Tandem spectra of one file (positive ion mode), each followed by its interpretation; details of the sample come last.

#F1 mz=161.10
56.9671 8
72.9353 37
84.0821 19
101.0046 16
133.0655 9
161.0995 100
Likely inorganic or metal-containing ion. This scan alone may not settle the call. RT = 1.5 min

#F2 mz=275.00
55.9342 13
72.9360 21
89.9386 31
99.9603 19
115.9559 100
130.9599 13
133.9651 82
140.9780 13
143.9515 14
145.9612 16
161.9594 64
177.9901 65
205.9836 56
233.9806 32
Likely inorganic or metal-containing ion. RT = 1.6 min

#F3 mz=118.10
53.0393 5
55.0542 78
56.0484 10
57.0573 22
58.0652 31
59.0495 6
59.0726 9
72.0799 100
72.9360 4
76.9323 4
Small ions: 59.0495 C3H7O+. RT = 1.5 min

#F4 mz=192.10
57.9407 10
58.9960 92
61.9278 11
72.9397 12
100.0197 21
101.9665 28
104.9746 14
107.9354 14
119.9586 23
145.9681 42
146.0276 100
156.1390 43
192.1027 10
Likely inorganic or metal-containing ion. This scan alone may not settle the call. RT = 1.5 min

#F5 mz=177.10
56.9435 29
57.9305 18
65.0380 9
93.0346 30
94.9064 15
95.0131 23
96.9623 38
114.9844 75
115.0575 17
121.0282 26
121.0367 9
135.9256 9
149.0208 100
Likely inorganic or metal-containing ion. This scan alone may not settle the call. RT = 1.5 min

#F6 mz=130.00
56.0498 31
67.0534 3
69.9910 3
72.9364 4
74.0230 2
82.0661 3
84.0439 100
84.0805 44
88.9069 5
Likely inorganic or metal-containing ion. This scan alone may not settle the call. RT = 1.5 min

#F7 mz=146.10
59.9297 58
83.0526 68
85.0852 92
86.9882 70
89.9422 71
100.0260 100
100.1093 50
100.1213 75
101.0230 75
Likely inorganic or metal-containing ion. This scan alone may not settle the call. RT = 1.5 min

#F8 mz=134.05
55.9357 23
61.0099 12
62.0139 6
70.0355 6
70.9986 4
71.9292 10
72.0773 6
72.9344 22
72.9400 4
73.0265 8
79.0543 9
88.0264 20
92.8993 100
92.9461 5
Likely inorganic or metal-containing ion. RT = 1.5 min

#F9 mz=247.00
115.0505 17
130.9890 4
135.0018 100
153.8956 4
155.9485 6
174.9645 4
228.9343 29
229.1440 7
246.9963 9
Likely inorganic or metal-containing ion. This scan alone may not settle the call. RT = 1.6 min

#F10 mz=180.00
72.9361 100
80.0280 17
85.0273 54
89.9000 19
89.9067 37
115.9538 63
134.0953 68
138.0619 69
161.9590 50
Likely inorganic or metal-containing ion. This scan alone may not settle the call. RT = 1.5 min

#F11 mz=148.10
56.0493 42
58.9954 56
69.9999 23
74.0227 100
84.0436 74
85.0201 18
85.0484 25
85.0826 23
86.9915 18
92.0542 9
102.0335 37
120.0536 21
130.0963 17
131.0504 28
Likely inorganic or metal-containing ion. This scan alone may not settle the call. RT = 1.5 min

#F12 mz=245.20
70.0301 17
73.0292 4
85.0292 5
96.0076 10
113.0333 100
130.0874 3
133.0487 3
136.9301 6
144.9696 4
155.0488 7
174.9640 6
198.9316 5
Likely inorganic or metal-containing ion. This scan alone may not settle the call. RT = 1.5 min

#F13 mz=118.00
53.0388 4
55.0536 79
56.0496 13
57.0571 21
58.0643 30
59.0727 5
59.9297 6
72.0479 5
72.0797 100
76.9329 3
Likely inorganic or metal-containing ion. This scan alone may not settle the call. RT = 1.5 min

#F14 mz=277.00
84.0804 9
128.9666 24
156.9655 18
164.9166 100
Likely inorganic or metal-containing ion. This scan alone may not settle the call. RT = 1.5 min

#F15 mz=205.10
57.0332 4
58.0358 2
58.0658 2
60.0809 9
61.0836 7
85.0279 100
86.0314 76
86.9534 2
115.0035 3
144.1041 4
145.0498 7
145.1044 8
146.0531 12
Likely inorganic or metal-containing ion. This scan alone may not settle the call. RT = 1.5 min

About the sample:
Species: Mus musculus
MS platform: ABI Sciex 5600 TripleTOF
Study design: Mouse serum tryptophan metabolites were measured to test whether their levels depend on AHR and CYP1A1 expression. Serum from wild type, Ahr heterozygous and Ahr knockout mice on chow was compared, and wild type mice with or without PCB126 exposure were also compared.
Material: serum
Treatment: none (chow diet)
Genotype: wild type
Sample: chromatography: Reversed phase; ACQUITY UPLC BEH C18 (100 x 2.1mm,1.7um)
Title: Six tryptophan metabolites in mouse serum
